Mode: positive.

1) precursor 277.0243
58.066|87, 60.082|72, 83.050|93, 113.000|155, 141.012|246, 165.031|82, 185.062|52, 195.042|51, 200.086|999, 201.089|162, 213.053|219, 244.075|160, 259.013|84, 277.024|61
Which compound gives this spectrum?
Low-mass fragments fit 60.082 C3H10N+, 58.066 C3H8N+. Formula: undetermined. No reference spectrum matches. It comes off at 1.6 min.

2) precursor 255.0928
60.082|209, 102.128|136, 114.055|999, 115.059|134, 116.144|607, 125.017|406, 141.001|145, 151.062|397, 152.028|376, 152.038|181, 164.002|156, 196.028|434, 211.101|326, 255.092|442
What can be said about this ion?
Low-mass fragments fit 114.055 C5H8NO2+, 60.082 C3H10N+. Formula: undetermined. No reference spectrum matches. It comes off at 1.6 min.

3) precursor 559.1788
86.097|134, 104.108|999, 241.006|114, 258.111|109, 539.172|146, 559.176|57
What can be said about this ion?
Low-mass fragments fit 104.108 C5H14NO+, 86.097 C5H12N+. Formula: undetermined. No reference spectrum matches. It comes off at 1.6 min.

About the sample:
Species: Homo sapiens
Instrument: Q-Exactive
Preparation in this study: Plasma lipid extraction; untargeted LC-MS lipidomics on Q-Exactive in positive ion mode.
Clinical group: normal control
Method: positive mode LC-MS, Q-Exactive
Material: plasma
Project: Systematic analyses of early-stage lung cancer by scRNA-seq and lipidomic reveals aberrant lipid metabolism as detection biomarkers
